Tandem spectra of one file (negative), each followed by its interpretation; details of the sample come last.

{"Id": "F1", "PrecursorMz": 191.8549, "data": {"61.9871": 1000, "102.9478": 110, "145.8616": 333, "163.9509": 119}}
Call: Likely inorganic or metal-containing ion. The spectrum may be mixed. RT 8.0 min. CE 30.

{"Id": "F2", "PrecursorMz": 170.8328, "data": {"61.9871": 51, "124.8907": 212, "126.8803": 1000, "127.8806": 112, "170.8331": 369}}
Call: Likely inorganic or metal-containing ion. The spectrum may be mixed. RT 8.0 min. CE 30.

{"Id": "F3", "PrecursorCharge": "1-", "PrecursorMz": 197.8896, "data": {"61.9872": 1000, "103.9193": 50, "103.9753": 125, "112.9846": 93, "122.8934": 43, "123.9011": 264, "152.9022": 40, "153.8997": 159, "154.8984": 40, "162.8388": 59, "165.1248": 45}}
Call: Likely inorganic or metal-containing ion. RT 8.0 min. CE 30.

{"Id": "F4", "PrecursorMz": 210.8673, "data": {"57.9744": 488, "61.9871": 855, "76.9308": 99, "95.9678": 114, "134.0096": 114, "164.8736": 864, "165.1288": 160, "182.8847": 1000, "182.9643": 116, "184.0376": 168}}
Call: Likely inorganic or metal-containing ion. RT 8.0 min. CE 30.

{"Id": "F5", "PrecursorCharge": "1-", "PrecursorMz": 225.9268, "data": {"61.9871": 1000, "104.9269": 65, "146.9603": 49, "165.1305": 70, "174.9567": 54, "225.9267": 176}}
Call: Likely inorganic or metal-containing ion. RT 8.0 min. CE 30.

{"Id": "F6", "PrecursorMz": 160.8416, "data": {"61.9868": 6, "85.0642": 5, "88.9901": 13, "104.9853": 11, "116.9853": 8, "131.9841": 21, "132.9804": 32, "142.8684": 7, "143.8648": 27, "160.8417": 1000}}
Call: Likely inorganic or metal-containing ion. RT 8.1 min. CE 30.

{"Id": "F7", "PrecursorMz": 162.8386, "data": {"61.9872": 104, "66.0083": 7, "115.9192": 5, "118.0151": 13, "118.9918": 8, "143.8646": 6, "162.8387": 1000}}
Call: Likely inorganic or metal-containing ion. A better scan would help confirm this. RT 8.1 min. CE 30.

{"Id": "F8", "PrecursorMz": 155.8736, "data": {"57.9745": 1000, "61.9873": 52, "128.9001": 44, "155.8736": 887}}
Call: Likely inorganic or metal-containing ion. RT 8.1 min. CE 30.

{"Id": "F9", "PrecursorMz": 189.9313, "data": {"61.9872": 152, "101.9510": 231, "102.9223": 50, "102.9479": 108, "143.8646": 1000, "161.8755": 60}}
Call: Likely inorganic or metal-containing ion. The spectrum may be mixed. RT 8.1 min. CE 30.

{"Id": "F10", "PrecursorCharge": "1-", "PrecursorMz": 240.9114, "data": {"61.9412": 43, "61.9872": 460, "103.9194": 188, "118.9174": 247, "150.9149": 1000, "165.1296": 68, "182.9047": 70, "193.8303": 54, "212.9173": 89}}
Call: Likely inorganic or metal-containing ion. RT 8.1 min. CE 30.

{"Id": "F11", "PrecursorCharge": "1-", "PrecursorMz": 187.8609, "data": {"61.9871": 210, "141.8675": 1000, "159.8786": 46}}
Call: Likely inorganic or metal-containing ion. RT 8.1 min. CE 30.

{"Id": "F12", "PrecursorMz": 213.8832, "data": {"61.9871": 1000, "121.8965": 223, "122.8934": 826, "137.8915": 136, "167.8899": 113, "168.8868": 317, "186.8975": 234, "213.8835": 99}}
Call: Likely inorganic or metal-containing ion. RT 8.1 min. CE 30.

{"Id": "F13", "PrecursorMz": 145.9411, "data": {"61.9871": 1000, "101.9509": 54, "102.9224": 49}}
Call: Likely inorganic or metal-containing ion. The spectrum may be mixed. RT 8.1 min. CE 30.

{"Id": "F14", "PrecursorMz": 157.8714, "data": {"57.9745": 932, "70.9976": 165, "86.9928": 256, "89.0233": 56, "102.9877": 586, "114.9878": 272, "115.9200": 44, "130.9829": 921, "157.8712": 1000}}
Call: Likely inorganic or metal-containing ion. RT 8.1 min. CE 30.

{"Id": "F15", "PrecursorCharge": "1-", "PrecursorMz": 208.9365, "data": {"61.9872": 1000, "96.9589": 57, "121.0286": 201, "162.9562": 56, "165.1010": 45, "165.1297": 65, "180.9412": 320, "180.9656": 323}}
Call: Likely inorganic or metal-containing ion. RT 8.1 min. CE 30.

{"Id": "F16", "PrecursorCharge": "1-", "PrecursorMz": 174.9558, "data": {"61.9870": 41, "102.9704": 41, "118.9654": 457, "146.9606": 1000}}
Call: Likely inorganic or metal-containing ion. RT 8.1 min. CE 30.

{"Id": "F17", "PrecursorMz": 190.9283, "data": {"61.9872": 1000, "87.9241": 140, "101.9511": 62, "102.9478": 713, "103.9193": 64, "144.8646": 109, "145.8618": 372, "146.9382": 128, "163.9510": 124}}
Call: Likely inorganic or metal-containing ion. RT 8.1 min. CE 30.

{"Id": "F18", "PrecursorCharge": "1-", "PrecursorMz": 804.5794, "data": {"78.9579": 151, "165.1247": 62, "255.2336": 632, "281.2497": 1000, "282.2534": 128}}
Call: Likely the lipid PC 34:1 (C42H82NO8P, [M+HCOO]-). RT 8.1 min. CE 30.
Annotated peaks: m/z 255.2336 C16H31O2-; m/z 281.2497 C18H33O2-

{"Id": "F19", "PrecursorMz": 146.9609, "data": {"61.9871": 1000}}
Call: Likely inorganic or metal-containing ion. The spectrum may be mixed. RT 8.1 min. CE 30.

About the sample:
Organism or sample type: Homo sapiens
Mass spectrometer: Thermo Q Exactive Orbitrap
Run details: strain: 5637 bladder cancer cell line; material: cultured cells; time: 24 h; method: negative mode, reversed phase; treatment: Hypoxia plus glucose restriction; sample source: T24 cells
Study: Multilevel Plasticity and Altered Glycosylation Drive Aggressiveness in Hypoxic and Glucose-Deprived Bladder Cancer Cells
